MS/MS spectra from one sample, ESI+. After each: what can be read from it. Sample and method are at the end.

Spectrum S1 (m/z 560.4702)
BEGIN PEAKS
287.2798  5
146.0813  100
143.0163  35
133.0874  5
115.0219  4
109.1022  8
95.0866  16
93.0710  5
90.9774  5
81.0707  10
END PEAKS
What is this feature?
Ion formula probably C32H66NO4S+. A better scan would help confirm this. (p = 0.85). RT = 325 s.
Fragment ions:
  m/z 81.0707 C6H9+
  m/z 109.1022 C8H13+
  m/z 115.0219 C5H7OS+
  m/z 143.0163 C6H7O2S+

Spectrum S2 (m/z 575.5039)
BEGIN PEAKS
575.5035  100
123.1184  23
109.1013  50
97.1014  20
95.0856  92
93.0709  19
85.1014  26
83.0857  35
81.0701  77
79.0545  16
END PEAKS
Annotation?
Ion formula probably C37H67O4+. The call may need more than this one scan. (p = 0.68). RT = 319 s.
Fragment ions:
  m/z 79.0545 C6H7+
  m/z 81.0701 C6H9+
  m/z 83.0857 C6H11+
  m/z 85.1014 C6H13+
  m/z 93.0709 C7H9+
  m/z 95.0856 C7H11+
  m/z 97.1014 C7H13+
  m/z 109.1013 C8H13+
  m/z 575.5035 C37H67O4+ (precursor)

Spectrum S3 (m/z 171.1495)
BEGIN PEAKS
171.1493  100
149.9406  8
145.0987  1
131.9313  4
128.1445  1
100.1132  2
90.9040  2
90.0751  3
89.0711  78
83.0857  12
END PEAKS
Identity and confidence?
Ion C9H19N2O+, likely [M+H]+ of C9H18N2O; structure open. A better scan would help confirm this. (p = 0.87). RT = 320 s.
Fragment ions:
  m/z 83.0857 C6H11+
  m/z 89.0711 C3H9N2O+
  m/z 171.1493 C9H19N2O+ (precursor)
Structure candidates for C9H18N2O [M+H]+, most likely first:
  11% 1-Cyclohexyl-3-ethylurea, CCNC(=O)NC1CCCCC1
  89% none of these

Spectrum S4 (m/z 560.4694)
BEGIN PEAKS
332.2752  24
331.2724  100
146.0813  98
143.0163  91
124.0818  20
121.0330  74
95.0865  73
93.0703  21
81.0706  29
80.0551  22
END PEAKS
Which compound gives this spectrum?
Ion formula probably C32H66NO4S+. A better scan would help confirm this. (p = 0.85). RT = 338 s.
Fragment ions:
  m/z 81.0706 C6H9+
  m/z 93.0703 C7H9+
  m/z 95.0865 C7H11+
  m/z 143.0163 C6H7O2S+

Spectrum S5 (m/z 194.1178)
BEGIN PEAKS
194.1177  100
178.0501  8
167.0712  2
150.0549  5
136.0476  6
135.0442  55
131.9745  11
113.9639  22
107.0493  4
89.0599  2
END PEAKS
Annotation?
Ion formula probably C11H16NO2+. (p = 0.79). RT = 326 s.
Fragment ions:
  m/z 107.0493 C7H7O+
  m/z 135.0442 C8H7O2+
  m/z 150.0549 C8H8NO2+
  m/z 194.1177 C11H16NO2+ (precursor)

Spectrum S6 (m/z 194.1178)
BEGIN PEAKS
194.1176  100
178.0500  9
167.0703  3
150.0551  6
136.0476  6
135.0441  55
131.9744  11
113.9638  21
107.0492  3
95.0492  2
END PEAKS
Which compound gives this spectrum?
Ion C11H16NO2+, likely [M+H]+ of C11H15NO2; structure open. (p = 0.73). RT = 319 s.
Fragment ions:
  m/z 95.0492 C6H7O+
  m/z 107.0492 C7H7O+
  m/z 135.0441 C8H7O2+
  m/z 150.0551 C8H8NO2+
  m/z 194.1176 C11H16NO2+ (precursor)

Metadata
Sample origin: Zea mays with Bacillus subtilis
Instrument: Q-Exactive
Preparation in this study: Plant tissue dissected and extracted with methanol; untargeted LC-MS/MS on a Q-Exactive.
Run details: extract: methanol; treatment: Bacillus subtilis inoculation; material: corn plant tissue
Dataset: Corn-Bacillus Interaction V
MassIVE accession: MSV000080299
